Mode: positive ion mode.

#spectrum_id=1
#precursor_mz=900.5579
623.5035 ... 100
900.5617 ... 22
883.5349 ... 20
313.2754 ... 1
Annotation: Likely formula C47H79O13P ([M+NH4]+, ion C47H83NO13P+). Retention time: 309 s.
Peaks: 883.5349: C47H80O13P+ loss of NH3 | 900.5617: C47H83NO13P+ precursor

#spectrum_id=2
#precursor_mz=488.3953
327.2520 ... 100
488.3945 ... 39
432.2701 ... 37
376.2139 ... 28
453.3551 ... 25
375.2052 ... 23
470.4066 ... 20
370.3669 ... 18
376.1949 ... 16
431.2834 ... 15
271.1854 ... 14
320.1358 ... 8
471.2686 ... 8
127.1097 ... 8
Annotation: Best ion formula, uncertain: C27H54NO6+. Retention time: 310 s.

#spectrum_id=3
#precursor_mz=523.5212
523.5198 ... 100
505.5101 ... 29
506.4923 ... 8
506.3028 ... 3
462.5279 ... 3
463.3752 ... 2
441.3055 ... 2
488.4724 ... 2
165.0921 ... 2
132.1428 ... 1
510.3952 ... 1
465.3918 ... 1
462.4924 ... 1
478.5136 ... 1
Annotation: Best ion formula, uncertain: C33H67N2O2+. Retention time: 310 s.
Peaks: 165.0921: C10H13O2+ | 505.5101: C33H65N2O+ loss of H2O | 506.4923: C33H64NO2+ loss of NH3 | 523.5198: C33H67N2O2+ precursor
Candidates for C33H66N2O2 [M+H]+, with the chance of each: 5-amino-4-oxo-2-tetradecylnonadecanamide, CCCCCCCCCCCCCCC(N)C(=O)CC(CCCCCCCCCCCCCC)C(N)=O, p=10% | not listed, p=90%

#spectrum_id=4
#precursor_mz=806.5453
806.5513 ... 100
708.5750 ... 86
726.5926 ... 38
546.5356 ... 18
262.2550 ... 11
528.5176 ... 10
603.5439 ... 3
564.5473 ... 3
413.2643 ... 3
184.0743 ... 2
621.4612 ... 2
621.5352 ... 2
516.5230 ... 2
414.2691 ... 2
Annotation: Tentatively the lipid SHexCer 36:2;O2 (C42H79NO11S, [M+H]+). Retention time: 311 s.
Peaks: 708.5750: C42H78NO7+ loss of H2O4S | 726.5926: C42H80NO8+ loss of SO3 | 806.5513: C42H80NO11S+ precursor

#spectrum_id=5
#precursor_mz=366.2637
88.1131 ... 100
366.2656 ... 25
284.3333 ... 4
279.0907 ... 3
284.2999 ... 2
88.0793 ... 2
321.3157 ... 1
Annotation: Best ion formula, uncertain: C21H36NO4+. Retention time: 312 s.
Peaks: 88.1131: C5H14N+ | 366.2656: C21H36NO4+ precursor

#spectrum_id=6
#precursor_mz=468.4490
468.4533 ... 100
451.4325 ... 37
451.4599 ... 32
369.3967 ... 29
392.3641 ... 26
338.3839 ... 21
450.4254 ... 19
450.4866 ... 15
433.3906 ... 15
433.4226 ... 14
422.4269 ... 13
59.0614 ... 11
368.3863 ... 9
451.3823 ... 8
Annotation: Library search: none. Formula: undetermined. By mass alone: 59.0614 C2H7N2+. Retention time: 313 s.

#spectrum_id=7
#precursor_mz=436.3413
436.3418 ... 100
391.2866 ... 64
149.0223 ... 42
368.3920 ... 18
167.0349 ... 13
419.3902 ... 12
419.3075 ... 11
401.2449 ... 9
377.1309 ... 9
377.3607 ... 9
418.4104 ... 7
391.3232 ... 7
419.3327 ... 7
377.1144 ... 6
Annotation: Best ion formula, uncertain: C26H46NO4+. Retention time: 315 s.
Peaks: 149.0223: C8H5O3+ | 167.0349: C8H7O4+ | 391.2866: C24H39O4+ loss of C2H7N | 391.3232: C25H43O3+ loss of CH3NO | 436.3418: C26H46NO4+ precursor
Candidates for C26H42O4 [M+NH4]+, with the chance of each: Dinonyl phthalate, CCCCCCCCCOC(=O)c1ccccc1C(=O)OCCCCCCCCC, p=11% | 2-octadecoxycarbonylbenzoic acid, CCCCCCCCCCCCCCCCCCOC(=O)c1ccccc1C(=O)O, p=7% | Octyl decyl phthalate, CCCCCCCCCCOC(=O)c1ccccc1C(=O)OCCCCCCCC, p=4% | bis(2-ethylheptyl) benzene-1,2-dicarboxylate, CCCCCC(CC)COC(=O)c1ccccc1C(=O)OCC(CC)CCCCC, p=4% | not listed, p=74%

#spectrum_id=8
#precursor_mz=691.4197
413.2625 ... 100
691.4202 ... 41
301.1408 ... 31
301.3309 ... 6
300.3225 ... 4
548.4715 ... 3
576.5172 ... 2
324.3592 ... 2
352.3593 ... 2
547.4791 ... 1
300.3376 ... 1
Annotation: Composition C40H60NaO8+; not identified further. This scan alone may not settle the call. Retention time: 316 s.

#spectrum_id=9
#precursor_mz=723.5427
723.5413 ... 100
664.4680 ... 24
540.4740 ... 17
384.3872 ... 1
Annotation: Likely formula C39H77N2O6P ([M+Na]+, ion C39H77N2NaO6P+). Retention time: 316 s.
Peaks: 664.4680: C36H68NNaO6P+ loss of C3H9N | 723.5413: C39H77N2NaO6P+ precursor

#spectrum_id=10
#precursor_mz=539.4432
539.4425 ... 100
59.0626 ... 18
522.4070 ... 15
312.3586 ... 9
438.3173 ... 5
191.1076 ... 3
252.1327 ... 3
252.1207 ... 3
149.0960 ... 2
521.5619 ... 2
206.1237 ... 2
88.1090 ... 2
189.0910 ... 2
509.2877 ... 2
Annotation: Composition C31H59N2O5+; not identified further. This ion alone may not settle the call. Retention time: 318 s.

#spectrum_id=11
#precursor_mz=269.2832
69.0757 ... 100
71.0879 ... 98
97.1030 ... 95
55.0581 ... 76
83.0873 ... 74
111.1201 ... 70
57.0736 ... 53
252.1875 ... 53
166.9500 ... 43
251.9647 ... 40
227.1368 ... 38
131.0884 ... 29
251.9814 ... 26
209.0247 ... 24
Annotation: Best ion formula, uncertain: C18H37O+. This scan alone may not settle the call. Retention time: 320 s.

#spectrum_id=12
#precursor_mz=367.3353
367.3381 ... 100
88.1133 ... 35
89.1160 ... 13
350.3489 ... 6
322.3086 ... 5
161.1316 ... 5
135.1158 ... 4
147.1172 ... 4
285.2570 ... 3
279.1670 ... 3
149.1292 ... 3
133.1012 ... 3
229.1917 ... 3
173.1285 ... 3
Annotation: Best ion formula, uncertain: C27H43+. This ion alone may not settle the call. Retention time: 321 s.

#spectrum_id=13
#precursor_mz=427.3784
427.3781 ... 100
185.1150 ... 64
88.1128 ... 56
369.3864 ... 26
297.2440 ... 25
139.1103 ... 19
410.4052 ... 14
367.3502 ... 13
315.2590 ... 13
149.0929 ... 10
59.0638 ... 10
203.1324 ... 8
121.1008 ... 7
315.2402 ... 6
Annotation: Likely formula C26H50O4 ([M+H]+, ion C26H51O4+). Retention time: 321 s.

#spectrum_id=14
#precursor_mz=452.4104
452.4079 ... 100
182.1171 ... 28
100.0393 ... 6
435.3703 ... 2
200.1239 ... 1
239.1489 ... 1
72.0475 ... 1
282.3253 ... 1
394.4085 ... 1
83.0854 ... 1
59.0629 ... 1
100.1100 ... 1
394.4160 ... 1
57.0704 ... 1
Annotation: Likely formula C28H53NO3 ([M+H]+, ion C28H54NO3+). Retention time: 323 s.
Peaks: 100.0393: C4H6NO2+ | 182.1171: C10H16NO2+ | 452.4079: C28H54NO3+ precursor
Candidates for C28H53NO3 [M+H]+, with the chance of each: CCCCCCCCCCCCCCCCCCOC(=O)CCC(=O)NC1CCCCC1 (in silico), p=21% | not listed, p=79%

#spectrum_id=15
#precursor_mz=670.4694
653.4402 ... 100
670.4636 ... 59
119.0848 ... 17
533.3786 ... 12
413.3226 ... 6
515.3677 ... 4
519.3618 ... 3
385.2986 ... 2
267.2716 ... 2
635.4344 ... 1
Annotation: Likely formula C40H60O7 ([M+NH4]+, ion C40H64NO7+). Retention time: 323 s.
Peaks: 119.0848: C9H11+ | 653.4402: C40H61O7+ loss of NH3 | 670.4636: C40H64NO7+ precursor
Candidates for C40H60O7 [M+NH4]+, with the chance of each: CCCCCCCCCCCCCCCCCC(=O)OCC(O)C1OC(c2ccc(C)cc2)OC2COC(c3ccc(C)cc3)OC21, p=30% | CCCCCCCCCCCCCCCCCC(=O)OCC(O)C1OC(c2ccc(C)c(C)c2)OC2COC(c3ccccc3)OC21 (in silico), p=3% | CCCCCCCCCCCCCCCC(=O)OCC(O)C1OC(c2ccc(CC)cc2)OC2COC(c3ccc(CC)cc3)OC21 (in silico), p=3% | not listed, p=64%

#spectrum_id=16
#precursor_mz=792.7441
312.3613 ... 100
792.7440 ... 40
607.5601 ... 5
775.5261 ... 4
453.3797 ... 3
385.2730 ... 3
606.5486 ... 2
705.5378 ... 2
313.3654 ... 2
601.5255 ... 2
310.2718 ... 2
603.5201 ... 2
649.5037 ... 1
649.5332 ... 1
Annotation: Best ion formula, uncertain: C50H98NO5+. This scan alone may not settle the call. Retention time: 324 s.
Peaks: 312.3613: C21H46N+ | 792.7440: C50H98NO5+ precursor

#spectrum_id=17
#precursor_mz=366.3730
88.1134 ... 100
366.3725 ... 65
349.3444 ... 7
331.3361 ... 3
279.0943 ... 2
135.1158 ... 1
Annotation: Composition C24H48NO+; not identified further. This scan alone may not settle the call. Retention time: 325 s.

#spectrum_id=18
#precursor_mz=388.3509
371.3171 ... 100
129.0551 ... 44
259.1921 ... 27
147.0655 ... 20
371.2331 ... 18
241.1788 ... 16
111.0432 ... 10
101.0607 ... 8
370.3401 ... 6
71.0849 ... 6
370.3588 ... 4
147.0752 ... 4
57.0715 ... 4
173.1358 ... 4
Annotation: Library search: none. Formula: undetermined. By mass alone: 129.0551 C6H9O3+, 101.0607 C5H9O2+, 71.0849 C5H11+. Retention time: 325 s.

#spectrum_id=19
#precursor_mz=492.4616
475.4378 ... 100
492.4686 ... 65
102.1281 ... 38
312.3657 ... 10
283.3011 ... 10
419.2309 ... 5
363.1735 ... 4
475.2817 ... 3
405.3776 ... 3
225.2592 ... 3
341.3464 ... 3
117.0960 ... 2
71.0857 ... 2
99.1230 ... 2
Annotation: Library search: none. Formula: undetermined. Precursor loses NH3 to 475.4378. By mass alone: 102.1281 C6H16N+. Retention time: 326 s.

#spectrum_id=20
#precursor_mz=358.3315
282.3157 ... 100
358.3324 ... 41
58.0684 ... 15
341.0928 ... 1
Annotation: Best ion formula, uncertain: C21H44NO3+. Retention time: 327 s.
Peaks: 282.3157: C19H40N+ loss of C2H4O3 | 358.3324: C21H44NO3+ precursor

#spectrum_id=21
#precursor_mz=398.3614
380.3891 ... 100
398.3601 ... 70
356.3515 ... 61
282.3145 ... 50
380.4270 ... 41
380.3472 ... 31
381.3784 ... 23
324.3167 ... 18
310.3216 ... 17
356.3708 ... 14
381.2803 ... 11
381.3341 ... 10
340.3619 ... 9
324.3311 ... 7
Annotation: Composition C24H48NO3+; not identified further. This scan alone may not settle the call. Retention time: 327 s.

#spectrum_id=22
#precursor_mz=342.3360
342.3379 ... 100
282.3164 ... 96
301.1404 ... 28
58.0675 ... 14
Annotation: Best ion formula, uncertain: C21H44NO2+. Retention time: 330 s.
Peaks: 282.3164: C19H40N+ loss of C2H4O2 | 342.3379: C21H44NO2+ precursor

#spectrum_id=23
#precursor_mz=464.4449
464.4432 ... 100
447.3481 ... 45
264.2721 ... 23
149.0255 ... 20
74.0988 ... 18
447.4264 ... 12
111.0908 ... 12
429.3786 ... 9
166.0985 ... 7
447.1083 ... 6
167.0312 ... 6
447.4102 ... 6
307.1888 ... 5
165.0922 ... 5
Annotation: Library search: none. Formula: undetermined. By mass alone: 165.0922 C10H13O2+. Retention time: 331 s.

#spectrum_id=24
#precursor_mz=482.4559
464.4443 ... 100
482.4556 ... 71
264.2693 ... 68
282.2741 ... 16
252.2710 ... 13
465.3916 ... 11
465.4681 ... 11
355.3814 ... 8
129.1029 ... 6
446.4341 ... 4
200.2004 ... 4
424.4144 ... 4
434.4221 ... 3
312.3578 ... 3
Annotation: Tentatively the lipid Cer 30:1;O2 (C30H59NO3, [M+H]+). This scan alone may not settle the call. Retention time: 331 s.
Peaks: 264.2693: C18H34N+ | 446.4341: C30H56NO+ loss of 2 H2O | 464.4443: C30H58NO2+ loss of H2O | 482.4556: C30H60NO3+ precursor

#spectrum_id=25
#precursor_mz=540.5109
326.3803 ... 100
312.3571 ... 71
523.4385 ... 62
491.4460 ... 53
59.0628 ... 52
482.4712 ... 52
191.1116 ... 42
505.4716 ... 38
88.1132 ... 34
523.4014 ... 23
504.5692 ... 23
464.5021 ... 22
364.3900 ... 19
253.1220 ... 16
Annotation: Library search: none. Formula: undetermined. Precursor loses H2O + NH3 to 505.4716. By mass alone: 88.1132 C5H14N+. Retention time: 332 s.

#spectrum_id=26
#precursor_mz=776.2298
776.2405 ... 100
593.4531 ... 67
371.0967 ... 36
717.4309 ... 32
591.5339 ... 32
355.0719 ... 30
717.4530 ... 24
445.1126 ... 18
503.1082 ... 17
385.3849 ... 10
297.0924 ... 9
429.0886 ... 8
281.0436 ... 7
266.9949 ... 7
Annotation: Reads as siloxane background ion. This scan alone may not settle the call. Retention time: 332 s.

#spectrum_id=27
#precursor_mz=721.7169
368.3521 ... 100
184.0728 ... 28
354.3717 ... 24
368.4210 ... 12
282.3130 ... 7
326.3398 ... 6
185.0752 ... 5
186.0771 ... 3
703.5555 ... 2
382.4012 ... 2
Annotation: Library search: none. Formula candidates: C46H93N2O3+, score 0.28. Retention time: 334 s.

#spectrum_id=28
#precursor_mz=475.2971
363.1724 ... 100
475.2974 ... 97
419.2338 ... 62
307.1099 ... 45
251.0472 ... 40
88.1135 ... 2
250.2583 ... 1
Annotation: Tentatively bis(2,4-ditert-butylphenyl) hydrogen phosphate, CC(C)(C)c1ccc(OP(=O)(O)Oc2ccc(C(C)(C)C)cc2C(C)(C)C)c(C(C)(C)C)c1 (C28H43O4P, [M+H]+). Likely class: Organic phosphoric acids and derivatives. Retention time: 338 s.
Peaks: 307.1099: C16H20O4P+ | 363.1724: C20H28O4P+ | 419.2338: C24H36O4P+ loss of C4H8 | 475.2974: C28H44O4P+ precursor
Candidates for C28H43O4P [M+H]+, with the chance of each: bis(2,4-ditert-butylphenyl) hydrogen phosphate, CC(C)(C)c1ccc(OP(=O)(O)Oc2ccc(C(C)(C)C)cc2C(C)(C)C)c(C(C)(C)C)c1, p=59% | not listed, p=41%

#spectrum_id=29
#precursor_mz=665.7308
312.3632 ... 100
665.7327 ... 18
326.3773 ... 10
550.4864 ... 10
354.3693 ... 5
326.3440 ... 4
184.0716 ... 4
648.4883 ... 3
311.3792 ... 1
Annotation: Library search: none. Formula candidates: C44H93N2O+, score 0.18. Retention time: 338 s.

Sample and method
Source: Mus musculus
Study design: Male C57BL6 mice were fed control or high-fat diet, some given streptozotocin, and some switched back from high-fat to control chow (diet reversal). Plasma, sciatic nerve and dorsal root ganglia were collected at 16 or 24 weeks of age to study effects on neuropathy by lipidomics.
Treatment: control diet
Material: dorsal root ganglia
Strain: C57BL/6
Time: 24 weeks of age
Dataset: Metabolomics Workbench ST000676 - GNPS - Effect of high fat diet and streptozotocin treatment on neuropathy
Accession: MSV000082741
